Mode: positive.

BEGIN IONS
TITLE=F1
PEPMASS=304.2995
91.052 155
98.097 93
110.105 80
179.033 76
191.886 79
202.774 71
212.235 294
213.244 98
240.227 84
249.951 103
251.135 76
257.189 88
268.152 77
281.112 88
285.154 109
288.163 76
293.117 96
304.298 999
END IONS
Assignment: Fragments: 212.235 C14H30N+, 98.097 C6H12N+, 91.052 C7H7+. Tentatively Benzododecinium, CCCCCCCCCCCC[N+](C)(C)Cc1ccccc1 or a related isomer (C21H38N, [M]+). Retention 5.8 min.

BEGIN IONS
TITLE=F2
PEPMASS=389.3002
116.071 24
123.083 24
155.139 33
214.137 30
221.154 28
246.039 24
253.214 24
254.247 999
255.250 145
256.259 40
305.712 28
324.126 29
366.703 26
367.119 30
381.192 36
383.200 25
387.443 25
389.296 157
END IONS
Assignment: Tentative composition C20H41N2O5+. Retention 5.5 min.

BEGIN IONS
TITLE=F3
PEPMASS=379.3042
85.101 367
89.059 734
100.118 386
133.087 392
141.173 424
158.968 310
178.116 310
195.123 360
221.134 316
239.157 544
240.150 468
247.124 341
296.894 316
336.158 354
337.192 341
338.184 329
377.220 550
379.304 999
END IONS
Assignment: Tentative composition C20H43O6+. A better scan would help confirm this. Some main peaks are unassigned, so the spectrum may be mixed. Retention 5.8 min.

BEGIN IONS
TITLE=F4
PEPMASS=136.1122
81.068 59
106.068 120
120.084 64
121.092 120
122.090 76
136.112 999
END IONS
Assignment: Ion formula C9H14N+; adduct and structure open. Retention 5.4 min.

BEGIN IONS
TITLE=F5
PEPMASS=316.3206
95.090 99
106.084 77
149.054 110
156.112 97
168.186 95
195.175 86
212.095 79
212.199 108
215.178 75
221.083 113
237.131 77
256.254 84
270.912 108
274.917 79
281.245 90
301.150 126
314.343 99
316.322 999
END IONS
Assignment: Tentative composition C19H42NO2+. A better scan would help confirm this. Retention 5.4 min.

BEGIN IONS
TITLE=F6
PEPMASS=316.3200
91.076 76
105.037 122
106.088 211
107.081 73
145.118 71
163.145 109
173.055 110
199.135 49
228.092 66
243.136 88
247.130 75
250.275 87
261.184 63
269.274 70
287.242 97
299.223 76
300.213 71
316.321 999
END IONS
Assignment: Tentative composition C19H42NO2+. A better scan would help confirm this. Retention 5.4 min.

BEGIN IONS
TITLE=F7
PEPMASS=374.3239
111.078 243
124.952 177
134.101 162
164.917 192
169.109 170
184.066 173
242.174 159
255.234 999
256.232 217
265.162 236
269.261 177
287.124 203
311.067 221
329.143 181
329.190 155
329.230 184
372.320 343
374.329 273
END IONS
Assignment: Tentative composition C21H44NO4+. A better scan would help confirm this. Some main peaks are unassigned, so the spectrum may be mixed. Retention 5.6 min.

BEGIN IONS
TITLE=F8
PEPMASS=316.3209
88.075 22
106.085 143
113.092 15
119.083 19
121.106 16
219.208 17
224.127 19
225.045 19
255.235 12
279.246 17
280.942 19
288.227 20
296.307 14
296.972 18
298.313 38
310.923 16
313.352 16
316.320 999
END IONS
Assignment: Neutral losses: H2O to 298.313. Fragment formulas: 298.313 C19H40NO+, 106.085 C4H12NO2+, 88.075 C4H10NO+. Tentative composition C19H42NO2+. Retention 5.5 min.

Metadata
Organism or sample type: Homo sapiens
Acquired on: maXis
Extract: ethanol-water (1:1)
Material: phone surface swab
Time: 4 months after first collection (Time2)
Method: maXis Impact, ESI positive
Study: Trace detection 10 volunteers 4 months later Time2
